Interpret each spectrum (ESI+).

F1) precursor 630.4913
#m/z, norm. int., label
57.0701, 29, C4H9+
81.0697, 36, C6H9+
83.0853, 36, C6H11+
95.0855, 100, C7H11+
97.1011, 34, C7H13+
109.1011, 41, C8H13+
125.0957, 38, 
313.2740, 43, C19H37O3+
357.2268, 36, C19H33O6+
453.3549, 44, 
Interpretation: Ion formula probably C35H68NO8+. Eluted at 567 s.

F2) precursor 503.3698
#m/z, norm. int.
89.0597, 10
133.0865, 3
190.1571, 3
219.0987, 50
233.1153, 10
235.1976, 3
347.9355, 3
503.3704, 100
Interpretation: By mass alone: 89.0597 C4H9O2+. Formula candidates: C29H52NaO5+ (67% of fragment height). Eluted at 574 s.

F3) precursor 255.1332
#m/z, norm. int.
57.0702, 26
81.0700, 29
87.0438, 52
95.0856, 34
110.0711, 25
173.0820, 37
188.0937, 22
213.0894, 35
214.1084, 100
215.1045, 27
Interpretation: By mass alone: 173.0820 C9H9N4+, 110.0711 C5H8N3+, 95.0856 C7H11+, 87.0438 C4H7O2+, 81.0700 C6H9+, 57.0702 C4H9+. Eluted at 662 s.

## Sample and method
Source given for the study: built environment
MS platform: Q Exactive
Preparation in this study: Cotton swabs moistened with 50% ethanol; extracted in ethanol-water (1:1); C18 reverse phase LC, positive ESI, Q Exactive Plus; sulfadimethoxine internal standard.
Extract: 50% ethanol
Method: C18 positive ESI Q Exactive Plus
Dataset: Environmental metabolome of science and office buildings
Tags: built environment
